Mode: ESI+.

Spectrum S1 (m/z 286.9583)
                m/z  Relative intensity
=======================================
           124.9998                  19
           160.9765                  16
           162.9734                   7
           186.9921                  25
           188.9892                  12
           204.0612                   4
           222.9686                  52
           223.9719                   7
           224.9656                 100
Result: The ion is C6H13Cl3O4P+. What was isolated is the M+2 isotope of that ion. Confidence 0.93. Eluted at 94 s.

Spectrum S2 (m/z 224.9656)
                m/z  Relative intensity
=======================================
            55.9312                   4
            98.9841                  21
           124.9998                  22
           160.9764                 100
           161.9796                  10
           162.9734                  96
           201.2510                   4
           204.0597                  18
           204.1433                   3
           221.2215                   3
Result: Reads as inorganic or metal-containing ion. Confidence 0.80. Eluted at 36 s.

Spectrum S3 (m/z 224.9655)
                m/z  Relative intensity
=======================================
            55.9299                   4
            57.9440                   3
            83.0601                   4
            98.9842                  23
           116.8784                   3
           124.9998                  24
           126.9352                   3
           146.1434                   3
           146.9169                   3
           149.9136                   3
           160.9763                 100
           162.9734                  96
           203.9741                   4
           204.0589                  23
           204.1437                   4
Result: Reads as inorganic or metal-containing ion. Confidence 0.80. Eluted at 15 s.

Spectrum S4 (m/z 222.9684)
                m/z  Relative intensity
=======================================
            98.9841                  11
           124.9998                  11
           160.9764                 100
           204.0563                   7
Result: Tentative composition C4H10Cl2O4P+. Class: Organic phosphoric acids and derivatives. Possibly formed in the source. Confidence 0.71. Eluted at 132 s.

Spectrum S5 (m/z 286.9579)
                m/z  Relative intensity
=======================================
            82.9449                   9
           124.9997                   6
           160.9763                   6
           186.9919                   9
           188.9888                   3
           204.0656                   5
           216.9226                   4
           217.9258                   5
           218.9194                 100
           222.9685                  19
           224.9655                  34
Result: Reads as inorganic or metal-containing ion. Confidence 0.80. Eluted at 65 s.

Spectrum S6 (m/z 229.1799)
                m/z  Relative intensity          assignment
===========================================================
            67.0543                  14 C5H7+ (C8H18O3 lost)
            95.0855                   5 C7H11+ (C6H14O3 lost)
           109.1012                  86 C8H13+ (C5H12O3 lost)
           119.0855                  15 C9H11+ (C4H14O3 lost)
           137.0960                  23
           155.1065                 100 C9H15O2+ (C4H10O lost)
           158.1901                   5
           173.1170                  69 C9H17O3+ (C4H8 lost)
           183.0763                   7
           186.9559                   3
           204.0614                   9
           210.1678                   8
Result: Ion C13H25O3+, likely [M+H]+ of C13H24O3; structure open. Confidence 0.72. Eluted at 48 s.

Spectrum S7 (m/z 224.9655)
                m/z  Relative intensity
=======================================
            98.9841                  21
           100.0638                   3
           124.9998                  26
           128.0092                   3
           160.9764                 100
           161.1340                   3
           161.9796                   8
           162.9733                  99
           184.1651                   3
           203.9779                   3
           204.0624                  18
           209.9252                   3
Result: Reads as inorganic or metal-containing ion. Confidence 0.80. Eluted at 103 s.

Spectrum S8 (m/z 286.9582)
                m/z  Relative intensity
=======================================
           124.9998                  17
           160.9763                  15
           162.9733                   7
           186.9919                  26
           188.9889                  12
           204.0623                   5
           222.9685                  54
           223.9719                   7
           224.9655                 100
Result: The ion is C6H13Cl3O4P+. What was isolated is the M+2 isotope of that ion. Confidence 0.90. Eluted at 24 s.

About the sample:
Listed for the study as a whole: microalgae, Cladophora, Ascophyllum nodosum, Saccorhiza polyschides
MS platform: LTQ Orbitrap
Extract: ethyl acetate
Material: microalgal culture extract
Strain: CCAP 66-22A
Title: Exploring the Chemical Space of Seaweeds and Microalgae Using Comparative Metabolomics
